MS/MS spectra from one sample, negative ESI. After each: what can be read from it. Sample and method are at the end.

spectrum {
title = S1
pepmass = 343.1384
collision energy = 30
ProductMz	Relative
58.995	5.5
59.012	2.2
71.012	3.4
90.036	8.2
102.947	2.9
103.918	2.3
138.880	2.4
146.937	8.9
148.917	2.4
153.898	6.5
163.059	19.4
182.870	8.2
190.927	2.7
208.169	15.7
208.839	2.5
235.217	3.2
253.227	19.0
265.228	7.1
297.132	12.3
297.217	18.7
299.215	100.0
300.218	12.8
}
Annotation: The ion is C16H23O8-. Much of the strong signal is not assigned to this ion. The spectrum may be mixed. Elutes at 9.4 min.

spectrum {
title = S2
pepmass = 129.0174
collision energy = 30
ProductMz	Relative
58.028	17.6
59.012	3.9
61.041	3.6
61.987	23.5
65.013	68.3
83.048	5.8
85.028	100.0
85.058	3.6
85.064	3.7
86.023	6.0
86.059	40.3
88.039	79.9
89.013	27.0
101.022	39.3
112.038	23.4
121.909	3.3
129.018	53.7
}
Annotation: Losses from the precursor: CO to 101.022, CO2 to 85.028. No formula scored well. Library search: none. The spectrum may be mixed. Elutes at 9.4 min.

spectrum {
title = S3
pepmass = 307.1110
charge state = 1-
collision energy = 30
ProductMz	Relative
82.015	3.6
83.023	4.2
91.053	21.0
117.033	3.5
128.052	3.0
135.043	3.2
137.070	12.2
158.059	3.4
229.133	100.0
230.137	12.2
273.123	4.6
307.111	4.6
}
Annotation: [M-H]- of C15H20N2O3S, probably benzylpenilloic acid, CC1(C)SC(CNC(=O)Cc2ccccc2)NC1C(=O)O. A better scan would help confirm this. Elutes at 9.4 min.
Structure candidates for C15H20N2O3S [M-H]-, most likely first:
- 73% benzylpenilloic acid, CC1(C)SC(CNC(=O)Cc2ccccc2)NC1C(=O)O
- 27% none of these

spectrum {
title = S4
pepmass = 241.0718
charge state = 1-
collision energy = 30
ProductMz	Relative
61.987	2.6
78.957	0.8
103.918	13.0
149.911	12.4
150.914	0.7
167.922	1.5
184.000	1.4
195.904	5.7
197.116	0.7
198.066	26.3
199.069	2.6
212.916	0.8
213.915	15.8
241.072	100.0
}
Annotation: Losses from the precursor: HNCO to 198.066. [M-H]- of C12H10N4O2; best candidate, uncertain: lumichrome, Cc1cc2nc3[nH]c(=O)[nH]c(=O)c3nc2cc1C. Elutes at 9.5 min.

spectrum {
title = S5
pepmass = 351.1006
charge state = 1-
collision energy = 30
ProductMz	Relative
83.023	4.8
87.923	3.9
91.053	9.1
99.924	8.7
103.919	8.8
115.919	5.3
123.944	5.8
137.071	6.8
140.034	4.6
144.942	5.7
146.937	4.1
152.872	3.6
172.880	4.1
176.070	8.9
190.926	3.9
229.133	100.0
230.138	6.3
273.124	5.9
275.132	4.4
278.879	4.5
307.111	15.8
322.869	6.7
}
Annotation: Losses from the precursor: CO2 to 307.111. [M-H]- of C16H20N2O5S; best candidate, uncertain: Benzylpenicilloic acid, CC1(C)SC(C(NC(=O)Cc2ccccc2)C(=O)O)NC1C(=O)O. Likely class: Carboxylic acids and derivatives. Elutes at 9.5 min.
Structure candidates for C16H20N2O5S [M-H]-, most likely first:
- 66% Benzylpenicilloic acid, CC1(C)SC(C(NC(=O)Cc2ccccc2)C(=O)O)NC1C(=O)O
- 8% CC1(C)C(C(=O)O)N2C(=O)C(NC(=O)Cc3ccccc3)C2[SH]1O
- 26% none of these

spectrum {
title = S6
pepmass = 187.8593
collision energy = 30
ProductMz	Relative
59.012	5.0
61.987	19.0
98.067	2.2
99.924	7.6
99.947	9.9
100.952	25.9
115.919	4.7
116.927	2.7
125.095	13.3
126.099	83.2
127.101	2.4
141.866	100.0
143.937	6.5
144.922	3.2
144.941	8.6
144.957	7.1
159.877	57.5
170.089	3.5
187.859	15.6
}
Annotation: Reads as inorganic or metal-containing ion. A better scan would help confirm this. The spectrum may be mixed. Elutes at 9.5 min.

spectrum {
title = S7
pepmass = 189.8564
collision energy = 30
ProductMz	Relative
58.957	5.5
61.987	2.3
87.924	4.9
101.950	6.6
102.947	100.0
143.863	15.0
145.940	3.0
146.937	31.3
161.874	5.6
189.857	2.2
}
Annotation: Reads as inorganic or metal-containing ion. The spectrum may be mixed. Elutes at 9.6 min.

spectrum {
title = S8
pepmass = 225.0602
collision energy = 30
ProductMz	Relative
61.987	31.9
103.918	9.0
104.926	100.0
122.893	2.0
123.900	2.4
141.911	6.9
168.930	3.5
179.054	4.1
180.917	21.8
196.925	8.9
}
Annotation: Reads as inorganic or metal-containing ion. A better scan would help confirm this. The spectrum may be mixed. Elutes at 9.6 min.

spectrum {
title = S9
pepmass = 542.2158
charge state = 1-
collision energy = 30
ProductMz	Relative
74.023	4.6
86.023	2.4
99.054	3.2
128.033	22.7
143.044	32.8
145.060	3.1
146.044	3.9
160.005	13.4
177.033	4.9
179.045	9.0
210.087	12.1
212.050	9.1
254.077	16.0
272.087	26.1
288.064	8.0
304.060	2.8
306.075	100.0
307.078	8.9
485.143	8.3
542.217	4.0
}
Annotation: Ion formula probably C24H36N3O9S-. Elutes at 9.6 min.

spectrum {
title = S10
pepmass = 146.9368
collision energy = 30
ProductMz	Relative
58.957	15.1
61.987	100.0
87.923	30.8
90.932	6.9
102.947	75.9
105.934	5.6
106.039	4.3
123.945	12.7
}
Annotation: Reads as inorganic or metal-containing ion. Elutes at 9.6 min.

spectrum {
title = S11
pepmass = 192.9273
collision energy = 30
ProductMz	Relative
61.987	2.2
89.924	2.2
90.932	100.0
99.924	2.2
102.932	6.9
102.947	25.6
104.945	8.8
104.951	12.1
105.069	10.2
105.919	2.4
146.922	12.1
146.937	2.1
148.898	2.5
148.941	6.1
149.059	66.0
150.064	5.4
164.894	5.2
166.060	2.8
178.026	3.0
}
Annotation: Reads as inorganic or metal-containing ion. Elutes at 9.7 min.

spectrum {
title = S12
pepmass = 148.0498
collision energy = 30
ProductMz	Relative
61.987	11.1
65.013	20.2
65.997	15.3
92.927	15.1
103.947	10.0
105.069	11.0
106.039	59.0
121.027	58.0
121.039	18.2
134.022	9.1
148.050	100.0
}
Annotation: Losses from the precursor: HCN to 121.039, C2H2O to 106.039. No formula scored well. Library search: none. Elutes at 9.7 min.

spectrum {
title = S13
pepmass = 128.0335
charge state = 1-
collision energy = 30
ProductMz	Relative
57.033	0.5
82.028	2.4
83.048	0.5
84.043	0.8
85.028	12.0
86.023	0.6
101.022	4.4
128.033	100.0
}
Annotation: Losses from the precursor: HCN to 101.022, HNCO to 85.028, CH2O2 to 82.028. No formula scored well. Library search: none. Elutes at 9.7 min.

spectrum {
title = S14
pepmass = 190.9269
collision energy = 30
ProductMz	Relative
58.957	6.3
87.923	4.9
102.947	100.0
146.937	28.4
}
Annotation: Reads as inorganic or metal-containing ion. Elutes at 9.7 min.

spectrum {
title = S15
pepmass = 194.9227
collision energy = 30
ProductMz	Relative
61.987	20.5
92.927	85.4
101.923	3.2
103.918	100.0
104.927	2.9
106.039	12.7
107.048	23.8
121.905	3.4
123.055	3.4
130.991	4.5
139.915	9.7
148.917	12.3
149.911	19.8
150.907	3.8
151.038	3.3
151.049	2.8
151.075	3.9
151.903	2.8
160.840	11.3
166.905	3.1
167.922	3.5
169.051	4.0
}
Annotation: Reads as inorganic or metal-containing ion. Elutes at 9.7 min.

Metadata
Organism: Homo sapiens
Sample metadata: strain: RKO; method: negative mode, HSS T3 reversed phase; treatment: nicotinamide 10 mM for 6 h, then pyruvate deprivation; genotype: SIRT3 knockdown (shSIRT3); material: colorectal cancer cells; time: 72 h pyruvate deprivation
Data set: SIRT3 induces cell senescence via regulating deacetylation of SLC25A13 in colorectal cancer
